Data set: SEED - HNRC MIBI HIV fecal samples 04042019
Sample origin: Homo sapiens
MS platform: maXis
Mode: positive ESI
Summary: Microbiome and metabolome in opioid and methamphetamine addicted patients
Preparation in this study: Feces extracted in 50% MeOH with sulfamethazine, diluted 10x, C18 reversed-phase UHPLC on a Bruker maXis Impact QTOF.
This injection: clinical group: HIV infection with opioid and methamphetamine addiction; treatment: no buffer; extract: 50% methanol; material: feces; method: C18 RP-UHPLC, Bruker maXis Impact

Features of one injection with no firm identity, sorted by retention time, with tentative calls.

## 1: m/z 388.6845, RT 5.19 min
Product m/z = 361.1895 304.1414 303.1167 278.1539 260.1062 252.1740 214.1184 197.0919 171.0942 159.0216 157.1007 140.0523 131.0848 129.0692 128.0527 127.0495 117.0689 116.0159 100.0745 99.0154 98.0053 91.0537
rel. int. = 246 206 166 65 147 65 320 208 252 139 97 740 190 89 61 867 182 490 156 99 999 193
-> By mass alone: 157.1007 C12H13+, 131.0848 C10H11+, 129.0692 C10H9+, 127.0495 C5H7N2O2+, 91.0537 C7H7+. Commonly read as 91.0537 (benzyl or tropylium), though other structures fit. No formula scored well. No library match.

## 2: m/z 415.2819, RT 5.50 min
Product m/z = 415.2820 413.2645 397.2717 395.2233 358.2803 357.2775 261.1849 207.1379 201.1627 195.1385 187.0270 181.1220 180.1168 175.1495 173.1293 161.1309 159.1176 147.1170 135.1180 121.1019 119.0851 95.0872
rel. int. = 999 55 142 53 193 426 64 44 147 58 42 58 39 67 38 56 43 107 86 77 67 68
annotation = [precursor] - - - - [C24H37O2+] [C17H25O2+] [C13H19O2+] [C15H21+] - - [C11H17O2+] - - - - - [C11H15+] - - [C9H11+] -
-> Likely ChenoDeoxyCholic acid, CC(CCC(=O)O)C1CCC2C3C(O)CC4CC(O)CCC4(C)C3CCC12C or a close isomer (C24H40O4, [M+Na]+). Likely class: Steroids and steroid derivatives.
Candidates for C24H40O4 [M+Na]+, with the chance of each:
30% Deoxycholic acid, CC(CCC(=O)O)C1CCC2C3CCC4CC(O)CCC4(C)C3CC(O)C12C
6% ChenoDeoxyCholic acid, CC(CCC(=O)O)C1CCC2C3C(O)CC4CC(O)CCC4(C)C3CCC12C
5% CC(CCC(=O)O)C1CCC2C3CCC4CC(O)CCC4(C)C3C(O)CC12C
3% Hyodeoxycholic acid, CC(CCC(=O)O)C1CCC2C3CC(O)C4CC(O)CCC4(C)C3CCC12C
56% something else

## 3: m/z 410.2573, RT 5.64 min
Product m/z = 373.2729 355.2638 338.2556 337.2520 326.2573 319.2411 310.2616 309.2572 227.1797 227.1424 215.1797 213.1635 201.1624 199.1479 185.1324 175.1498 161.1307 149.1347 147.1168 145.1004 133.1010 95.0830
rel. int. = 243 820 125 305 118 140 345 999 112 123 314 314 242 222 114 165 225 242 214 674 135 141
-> By mass alone: 147.1168 C11H15+, 145.1004 C11H13+, 133.1010 C10H13+. No formula scored well. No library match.

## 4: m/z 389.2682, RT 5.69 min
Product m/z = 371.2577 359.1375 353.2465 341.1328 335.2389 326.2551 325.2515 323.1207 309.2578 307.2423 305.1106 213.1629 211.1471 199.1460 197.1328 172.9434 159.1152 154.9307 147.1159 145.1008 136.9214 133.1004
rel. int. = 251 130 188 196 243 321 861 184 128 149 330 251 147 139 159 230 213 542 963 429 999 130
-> Tentative composition C24H37O4+.

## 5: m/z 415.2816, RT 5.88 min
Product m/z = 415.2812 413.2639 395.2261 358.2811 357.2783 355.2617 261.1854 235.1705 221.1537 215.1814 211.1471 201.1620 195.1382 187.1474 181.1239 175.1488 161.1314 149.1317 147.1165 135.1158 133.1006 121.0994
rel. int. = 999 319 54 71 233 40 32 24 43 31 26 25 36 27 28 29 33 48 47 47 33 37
annotation = [precursor] - - - [C24H37O2+] [C24H35O2+] - - [C14H21O2+] - [C16H19+] - [C12H19O2+] [C14H19+] - - [C12H17+] [C11H17+] [C11H15+] [C10H15+] [C10H13+] -
-> Composition C24H40NaO4+; not identified further. Likely class: Steroids and steroid derivatives.

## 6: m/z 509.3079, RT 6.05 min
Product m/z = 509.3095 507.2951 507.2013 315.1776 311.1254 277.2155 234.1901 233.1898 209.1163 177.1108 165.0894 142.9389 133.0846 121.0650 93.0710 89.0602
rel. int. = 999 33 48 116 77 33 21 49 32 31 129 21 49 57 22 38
annotation = [precursor] - - [C14H28NaO6+] - [C18H29O2+] - [C16H25O+] [C12H17O3+] [C8H17O4+] - - [C6H13O3+] [C8H9O+] - [C4H9O2+]
-> C26H46NaO8+; most likely C26H46O8 as [M+Na]+. No structure assigned. This ion alone may not settle the call.

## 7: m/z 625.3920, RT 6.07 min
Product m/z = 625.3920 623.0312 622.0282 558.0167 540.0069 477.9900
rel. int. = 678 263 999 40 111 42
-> Tentative composition C34H57O10+. This spectrum alone may not be enough to confirm it. Much of the strong signal is not assigned to this ion.

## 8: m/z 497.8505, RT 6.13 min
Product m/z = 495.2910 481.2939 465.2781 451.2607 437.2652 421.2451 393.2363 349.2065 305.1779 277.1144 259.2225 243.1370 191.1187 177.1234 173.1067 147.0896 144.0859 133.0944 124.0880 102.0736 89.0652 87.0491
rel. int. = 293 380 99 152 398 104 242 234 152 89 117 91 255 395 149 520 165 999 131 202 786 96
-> By mass alone: 173.1067 C11H13N2+. No formula scored well. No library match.
